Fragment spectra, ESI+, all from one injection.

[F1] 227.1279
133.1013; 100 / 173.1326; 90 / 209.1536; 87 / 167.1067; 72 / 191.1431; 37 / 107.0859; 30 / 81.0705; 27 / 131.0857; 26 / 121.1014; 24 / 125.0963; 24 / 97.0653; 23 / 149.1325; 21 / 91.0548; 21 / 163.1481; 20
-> Fragment formulas: 167.1067 C10H15O2+, 133.1013 C10H13+, 107.0859 C8H11+, 81.0705 C6H9+. Ion C12H19O4+, likely [M+H]+ of C12H18O4; structure open. Confidence 0.71. tR 8.2 min.

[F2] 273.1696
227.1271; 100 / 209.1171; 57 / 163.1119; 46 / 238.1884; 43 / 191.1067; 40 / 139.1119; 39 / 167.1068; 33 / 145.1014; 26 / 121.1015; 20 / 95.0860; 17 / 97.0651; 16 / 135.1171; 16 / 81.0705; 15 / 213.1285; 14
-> Ion C14H25O5+, likely [M+H]+ of C14H24O5; structure open. Confidence 0.97. tR 8.7 min.

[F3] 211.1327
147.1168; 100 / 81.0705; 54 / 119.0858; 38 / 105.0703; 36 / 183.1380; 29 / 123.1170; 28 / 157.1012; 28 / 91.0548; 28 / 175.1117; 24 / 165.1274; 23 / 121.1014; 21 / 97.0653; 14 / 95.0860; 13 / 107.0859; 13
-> Tentatively the lipid FA 12:2;O2 (C12H20O4, [M+H-H2O]+). Confidence 0.58. tR 8.9 min.

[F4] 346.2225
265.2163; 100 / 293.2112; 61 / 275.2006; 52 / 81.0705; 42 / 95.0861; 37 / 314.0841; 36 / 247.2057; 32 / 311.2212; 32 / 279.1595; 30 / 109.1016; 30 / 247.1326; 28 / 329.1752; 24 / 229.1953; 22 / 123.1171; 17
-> Tentative composition C17H32NO6+. Another ion of the same compound would help confirm this. tR 9.2 min.

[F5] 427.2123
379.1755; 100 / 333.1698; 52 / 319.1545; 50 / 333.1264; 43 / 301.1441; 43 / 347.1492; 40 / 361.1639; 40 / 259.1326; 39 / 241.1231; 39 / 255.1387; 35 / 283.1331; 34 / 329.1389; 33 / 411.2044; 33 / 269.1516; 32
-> Unassigned. tR 9.4 min.

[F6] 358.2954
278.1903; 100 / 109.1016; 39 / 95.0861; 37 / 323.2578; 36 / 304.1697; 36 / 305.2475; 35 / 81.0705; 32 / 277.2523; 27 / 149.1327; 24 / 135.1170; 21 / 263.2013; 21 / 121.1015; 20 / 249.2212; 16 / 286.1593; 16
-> Fragments: 263.2013 C17H27O2+, 149.1327 C11H17+, 135.1170 C10H15+, 109.1016 C8H13+, 95.0861 C7H11+, 81.0705 C6H9+. Ion C20H40NO4+, likely [M+NH4]+ of C20H36O4; structure open. Confidence 0.94. tR 10.1 min.

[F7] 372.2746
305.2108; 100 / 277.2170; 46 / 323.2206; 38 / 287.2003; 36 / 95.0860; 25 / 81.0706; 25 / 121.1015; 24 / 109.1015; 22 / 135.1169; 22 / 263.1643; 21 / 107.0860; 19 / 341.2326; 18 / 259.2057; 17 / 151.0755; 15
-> Ion C20H38NO5+, likely [M+NH4]+ of C20H34O5; structure open. Confidence 0.96. tR 10.1 min.

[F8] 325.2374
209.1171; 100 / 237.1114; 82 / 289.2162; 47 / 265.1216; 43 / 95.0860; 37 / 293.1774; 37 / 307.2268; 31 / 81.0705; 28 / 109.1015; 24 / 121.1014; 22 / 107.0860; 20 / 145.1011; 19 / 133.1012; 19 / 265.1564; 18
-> Main product ions: 209.1171 C12H17O3+, 95.0860 C7H11+. Ion C19H33O4+, likely [M+H]+ of C19H32O4; structure open. Confidence 0.72. tR 10.2 min.

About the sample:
Source given for the study: environmental samples
Instrument: Q Exactive
Preparation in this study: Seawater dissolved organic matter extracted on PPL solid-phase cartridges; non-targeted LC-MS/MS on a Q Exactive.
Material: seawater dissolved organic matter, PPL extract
Extract: PPL solid-phase extraction
Setting: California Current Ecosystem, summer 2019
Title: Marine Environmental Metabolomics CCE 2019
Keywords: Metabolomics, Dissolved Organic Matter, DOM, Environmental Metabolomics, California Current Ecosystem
